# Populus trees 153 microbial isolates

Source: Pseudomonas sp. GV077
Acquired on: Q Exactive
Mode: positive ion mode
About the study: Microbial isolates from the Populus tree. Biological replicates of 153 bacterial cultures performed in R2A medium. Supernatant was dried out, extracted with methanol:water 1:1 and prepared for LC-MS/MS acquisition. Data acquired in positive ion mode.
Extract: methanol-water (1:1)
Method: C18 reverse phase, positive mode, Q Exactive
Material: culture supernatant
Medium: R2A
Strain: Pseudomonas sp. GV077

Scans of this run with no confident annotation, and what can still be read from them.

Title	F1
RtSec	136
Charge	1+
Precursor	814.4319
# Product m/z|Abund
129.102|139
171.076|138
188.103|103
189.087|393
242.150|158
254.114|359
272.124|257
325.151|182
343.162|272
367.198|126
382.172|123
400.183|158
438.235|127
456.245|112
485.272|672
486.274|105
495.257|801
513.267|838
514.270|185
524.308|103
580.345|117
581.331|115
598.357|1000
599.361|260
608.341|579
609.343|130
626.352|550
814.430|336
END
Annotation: Fragments with one fitting formula: 171.076 C7H11N2O3+, 129.102 C6H13N2O+. No confident formula. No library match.

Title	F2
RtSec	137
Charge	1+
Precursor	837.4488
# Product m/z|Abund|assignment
127.087|140|C6H11N2O+
129.103|82|C6H13N2O+
155.082|166|C7H11N2O2+
169.134|105|C9H17N2O+
197.129|93|C10H17N2O2+
254.150|166|C12H20N3O3+
256.130|89|
272.161|250|C12H22N3O4+
283.177|74|C13H23N4O3+
311.171|116|
329.183|190|
412.220|80|C18H30N5O6+
452.251|106|C21H34N5O6+
491.262|351|
509.273|429|
527.283|500|C23H39N6O8+
528.288|77|
538.301|104|
548.284|221|C25H38N7O7+
566.293|354|C25H40N7O8+
567.299|91|
584.305|739|C25H42N7O9+
585.307|191|
734.422|102|C39H56N7O7+
744.406|128|
762.415|242|
763.421|77|
837.448|1000|precursor
END
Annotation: Best ion formula, uncertain: C42H61N8O10+. Another ion of the same compound would help confirm this.

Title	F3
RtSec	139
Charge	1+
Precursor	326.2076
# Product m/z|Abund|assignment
116.071|34|
126.055|46|C6H8NO2+
129.102|56|C6H13N2O+
169.134|49|C9H17N2O+
183.149|53|C10H19N2O+
195.113|43|C10H15N2O2+
197.129|21|
211.144|24|
226.155|146|C11H20N3O2+
229.155|1000|C11H21N2O3+
230.158|68|
269.174|23|
326.208|520|precursor
END
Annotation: Tentatively Pro-Pro-Ile, CCC(C)C(NC(=O)C1CCCN1C(=O)C1CCCN1)C(=O)O or a related isomer (C16H27N3O4, [M+H]+).
Candidates for C16H27N3O4 [M+H]+, with the chance of each: Pro-Ile-Pro, CCC(C)C(NC(=O)C1CCCN1)C(=O)N1CCCC1C(=O)O, p=0.20; Pro-Pro-Ile, CCC(C)C(NC(=O)C1CCCN1C(=O)C1CCCN1)C(=O)O, p=0.11; Pro-Leu-Pro, CC(C)CC(NC(=O)C1CCCN1)C(=O)N1CCCC1C(=O)O, p=0.08; Pro-Pro-Leu, CC(C)CC(NC(=O)C1CCCN1C(=O)C1CCCN1)C(=O)O, p=0.05; none of these, p=0.56

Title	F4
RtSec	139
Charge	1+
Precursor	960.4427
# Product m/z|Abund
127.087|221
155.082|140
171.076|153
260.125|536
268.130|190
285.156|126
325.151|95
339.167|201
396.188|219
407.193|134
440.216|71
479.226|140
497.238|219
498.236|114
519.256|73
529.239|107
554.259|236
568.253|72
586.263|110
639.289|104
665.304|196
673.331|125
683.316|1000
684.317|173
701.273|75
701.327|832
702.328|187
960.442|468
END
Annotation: Fragments with one fitting formula: 171.076 C7H11N2O3+, 155.082 C7H11N2O2+, 127.087 C6H11N2O+. No confident formula. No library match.

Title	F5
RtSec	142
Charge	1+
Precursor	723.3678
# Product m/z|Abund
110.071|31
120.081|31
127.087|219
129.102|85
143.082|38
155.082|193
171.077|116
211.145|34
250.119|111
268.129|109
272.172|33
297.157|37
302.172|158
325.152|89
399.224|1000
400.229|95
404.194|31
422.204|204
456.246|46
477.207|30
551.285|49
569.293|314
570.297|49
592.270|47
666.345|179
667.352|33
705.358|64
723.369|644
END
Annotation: Fragments with one fitting formula: 171.077 C7H11N2O3+, 155.082 C7H11N2O2+, 129.102 C6H13N2O+, 127.087 C6H11N2O+. Candidate ion formulas, none certain: C32H51N8O11+, score 0.18. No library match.

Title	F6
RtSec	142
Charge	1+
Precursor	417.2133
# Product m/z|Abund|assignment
103.039|26|
120.081|30|
127.087|89|C6H11N2O+
129.102|24|
155.082|77|C7H11N2O2+
173.092|1000|C7H13N2O3+
174.096|44|
217.134|351|C13H17N2O+
218.137|28|
245.129|148|C14H17N2O2+
263.140|31|
268.130|20|
304.151|27|
320.161|34|
END
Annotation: Tentatively O=C(O)CNC(=O)C1CCCN1C(=O)C(Cc1ccccc1)NC(=O)C1CCCN1 or a related isomer (C21H28N4O5, [M+H]+).
Candidates for C21H28N4O5 [M+H]+, with the chance of each: O=C(O)CNC(=O)C1CCCN1C(=O)C(Cc1ccccc1)NC(=O)C1CCCN1, p=0.53; none of these, p=0.47

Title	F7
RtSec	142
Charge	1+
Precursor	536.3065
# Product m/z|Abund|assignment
110.071|30|
116.070|18|
120.080|27|
129.102|83|C6H13N2O+
167.154|23|
183.149|23|
197.128|22|
211.144|32|
223.145|50|C12H19N2O2+
226.155|101|C11H20N3O2+
229.118|20|
294.142|24|
326.171|45|C15H24N3O5+
341.218|39|C16H29N4O4+
347.206|33|
375.201|31|
391.232|19|
393.211|215|C17H30N4NaO5+
394.214|21|
419.227|24|
437.238|119|C19H34N4NaO6+
492.280|871|C22H39N5NaO6+
493.284|133|
536.306|1000|precursor
END
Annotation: Best ion formula, uncertain: C24H43N5NaO7+.

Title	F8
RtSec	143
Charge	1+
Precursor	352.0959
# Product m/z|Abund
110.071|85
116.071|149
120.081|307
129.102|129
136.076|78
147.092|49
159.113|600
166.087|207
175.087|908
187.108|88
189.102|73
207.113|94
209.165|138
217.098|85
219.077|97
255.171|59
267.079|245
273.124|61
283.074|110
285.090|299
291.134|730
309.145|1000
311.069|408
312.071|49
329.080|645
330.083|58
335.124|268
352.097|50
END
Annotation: Fragments with one fitting formula: 166.087 C9H12NO2+, 136.076 C8H10NO+, 129.102 C6H13N2O+, 120.081 C8H10N+, 116.071 C5H10NO2+, 110.071 C5H8N3+. No confident formula. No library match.

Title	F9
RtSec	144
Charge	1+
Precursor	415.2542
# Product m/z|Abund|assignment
103.039|199|C4H7O3+
110.071|58|C5H8N3+
116.071|44|C5H10NO2+
129.102|139|C6H13N2O+
132.102|52|C6H14NO2+
133.086|1000|C6H13O3+
134.089|46|
136.062|57|
148.062|49|
169.134|59|C9H17N2O+
171.113|124|C8H15N2O2+
177.112|182|C8H17O4+
197.129|127|C10H17N2O2+
199.108|70|C9H15N2O3+
201.123|40|C9H17N2O3+
204.125|267|
217.155|46|C10H21N2O3+
221.139|39|
227.140|39|
229.155|89|C11H21N2O3+
235.118|43|C10H19O6+
270.025|64|
287.171|70|C12H23N4O4+
298.177|59|C14H24N3O4+
302.171|103|C13H24N3O5+
303.130|120|C11H19N4O6+
314.208|40|C15H28N3O4+
415.255|84|precursor
END
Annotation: Ion C19H35N4O6+, likely [M+H]+ of C19H34N4O6; structure open. A better scan would help confirm this.
Candidates for C19H34N4O6 [M+H]+, with the chance of each: CC(C)C(NC(=O)C(NC(=O)C1CCCN1C(=O)C(N)C(C)O)C(C)C)C(=O)O (in silico), p=0.13; none of these, p=0.87

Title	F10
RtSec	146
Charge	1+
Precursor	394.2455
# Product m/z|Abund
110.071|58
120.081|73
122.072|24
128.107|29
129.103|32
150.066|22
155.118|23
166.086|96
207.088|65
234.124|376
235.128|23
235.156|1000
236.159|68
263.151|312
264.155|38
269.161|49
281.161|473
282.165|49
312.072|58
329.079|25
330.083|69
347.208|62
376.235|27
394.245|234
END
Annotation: Candidate ion formulas, none certain: C19H32N5O4+, score 0.83. If right, neutral C19H31N5O4, [M+H]+. If C19H32N5O4+: assigned ions: 347.208 C18H27N4O3+, 281.161 C13H21N4O3+, 269.161 C12H21N4O3+, 263.151 C13H19N4O2+, 235.156 C12H19N4O+, 234.124 C12H16N3O2+, 207.088 C9H11N4O2+, 166.086 C9H12NO2+, 120.081 C8H10N+, 110.071 C5H8N3+. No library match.

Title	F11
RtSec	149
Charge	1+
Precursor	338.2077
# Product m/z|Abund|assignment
128.071|132|C6H10NO2+
167.154|1000|C10H19N2+
168.158|64|
195.149|804|C11H19N2O+
196.153|51|
223.144|854|C12H19N2O2+
224.148|71|
241.155|116|C12H21N2O3+
338.207|59|precursor
END
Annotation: Ion C17H28N3O4+, likely [M+H]+ of C17H27N3O4; structure open.

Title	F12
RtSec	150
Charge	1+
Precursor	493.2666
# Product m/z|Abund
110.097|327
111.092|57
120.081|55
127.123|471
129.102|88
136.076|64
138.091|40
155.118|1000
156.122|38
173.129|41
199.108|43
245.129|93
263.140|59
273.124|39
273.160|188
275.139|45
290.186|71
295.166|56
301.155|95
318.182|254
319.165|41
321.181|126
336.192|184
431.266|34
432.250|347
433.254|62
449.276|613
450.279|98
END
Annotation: Mass differences fit CO2 to 449.276. Fragments with one fitting formula: 155.118 C8H15N2O+, 136.076 C8H10NO+, 129.102 C6H13N2O+, 127.123 C7H15N2+, 120.081 C8H10N+, 111.092 C6H11N2+, 110.097 C7H12N+. Candidate ion formulas, none certain: C24H37N4O7+, score 0.13. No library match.

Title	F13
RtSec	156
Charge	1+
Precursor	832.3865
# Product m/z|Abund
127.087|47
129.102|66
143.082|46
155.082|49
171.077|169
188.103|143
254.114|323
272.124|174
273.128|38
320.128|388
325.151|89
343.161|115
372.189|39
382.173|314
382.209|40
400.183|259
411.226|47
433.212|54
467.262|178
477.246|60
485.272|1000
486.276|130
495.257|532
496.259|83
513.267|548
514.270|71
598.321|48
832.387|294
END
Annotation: Fragments with one fitting formula: 171.077 C7H11N2O3+, 129.102 C6H13N2O+. No confident formula. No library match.

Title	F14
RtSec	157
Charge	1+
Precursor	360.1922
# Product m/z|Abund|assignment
116.071|149|C5H10NO2+
120.081|60|C8H10N+
201.123|72|C9H17N2O3+
217.134|1000|C13H17N2O+
218.137|76|
245.129|349|C14H17N2O2+
246.132|30|
263.139|183|C14H19N2O3+
360.192|49|precursor
END
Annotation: Likely Pro-Phe-Pro, O=C(NC(Cc1ccccc1)C(=O)N1CCCC1C(=O)O)C1CCCN1 or a close isomer (C19H25N3O4, [M+H]+).
Candidates for C19H25N3O4 [M+H]+, with the chance of each: Pro-Phe-Pro, O=C(NC(Cc1ccccc1)C(=O)N1CCCC1C(=O)O)C1CCCN1, p=0.73; Phe-Pro-Pro, NC(Cc1ccccc1)C(=O)N1CCCC1C(=O)N1CCCC1C(=O)O, p=0.08; none of these, p=0.19

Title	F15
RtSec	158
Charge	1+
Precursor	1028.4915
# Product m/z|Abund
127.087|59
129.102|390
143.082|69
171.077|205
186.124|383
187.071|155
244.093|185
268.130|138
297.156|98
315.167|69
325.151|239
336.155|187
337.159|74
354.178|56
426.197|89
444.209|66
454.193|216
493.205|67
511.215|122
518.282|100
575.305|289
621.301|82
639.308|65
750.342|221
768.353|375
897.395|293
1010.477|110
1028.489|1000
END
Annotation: Fragments with one fitting formula: 171.077 C7H11N2O3+, 143.082 C6H11N2O2+, 129.102 C6H13N2O+, 127.087 C6H11N2O+. No confident formula. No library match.

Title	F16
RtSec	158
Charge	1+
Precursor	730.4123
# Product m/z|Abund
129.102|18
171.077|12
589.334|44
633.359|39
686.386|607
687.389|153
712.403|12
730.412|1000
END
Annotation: Likely CC(C)C(NC(=O)C(NC(=O)C1CCCN1C(=O)C(N)C(C)O)C(C)C)C(=O)NC(C(=O)N1CCCC1C(=O)N1CCCC1C(=O)O)C(C)C or a close isomer (C34H57N7O9, [M+Na]+). Class: Polypeptides. Another ion of the same compound would help confirm this.

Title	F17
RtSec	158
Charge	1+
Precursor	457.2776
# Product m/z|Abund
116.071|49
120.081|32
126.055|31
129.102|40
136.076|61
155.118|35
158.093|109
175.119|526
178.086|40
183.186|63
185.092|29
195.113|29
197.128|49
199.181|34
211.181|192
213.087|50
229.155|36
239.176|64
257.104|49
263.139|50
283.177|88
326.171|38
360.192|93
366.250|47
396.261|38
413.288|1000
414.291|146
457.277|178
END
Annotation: Mass differences fit CO2 to 413.288. Fragments with one fitting formula: 158.093 C6H12N3O2+, 136.076 C8H10NO+. Candidate ion formulas, none certain: C20H37N6O6+, score 0.27. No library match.

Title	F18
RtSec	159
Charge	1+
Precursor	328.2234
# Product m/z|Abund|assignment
169.134|102|C9H17N2O+
170.081|23|
197.129|97|C10H17N2O2+
198.076|20|
215.139|31|
229.155|1000|C11H21N2O3+
230.159|78|
328.223|101|precursor
END
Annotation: Tentatively Diprotin B, CC(C)CC(NC(=O)C1CCCN1C(=O)C(N)C(C)C)C(=O)O or a related isomer (C16H29N3O4, [M+H]+).
Candidates for C16H29N3O4 [M+H]+, with the chance of each: Diprotin B, CC(C)CC(NC(=O)C1CCCN1C(=O)C(N)C(C)C)C(=O)O, p=0.31; CCC(C)C(NC(=O)C1CCCN1C(=O)C(N)C(C)C)C(=O)O, p=0.31; none of these, p=0.38

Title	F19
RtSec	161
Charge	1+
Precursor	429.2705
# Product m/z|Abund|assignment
110.071|80|C5H8N3+
110.097|241|C7H12N+
111.092|75|C6H11N2+
127.123|453|C7H15N2+
129.102|97|C6H13N2O+
132.102|107|C6H14NO2+
155.118|1000|C8H15N2O+
156.121|62|
157.097|63|C7H13N2O2+
181.134|62|C10H17N2O+
183.149|85|C10H19N2O+
185.092|132|C8H13N2O3+
197.129|168|C10H17N2O2+
199.108|74|C9H15N2O3+
209.165|205|C12H21N2O+
211.144|150|C11H19N2O2+
213.123|65|C10H17N2O3+
226.192|117|C12H24N3O+
237.160|121|C13H21N2O2+
241.118|81|C11H17N2O4+
254.187|282|C13H24N3O2+
272.197|76|C13H26N3O3+
298.177|87|C14H24N3O4+
330.203|107|C15H28N3O5+
368.255|387|C19H34N3O4+
385.281|645|C19H37N4O4+
386.285|81|
429.271|103|precursor
END
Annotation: Best ion formula, uncertain: C20H37N4O6+.
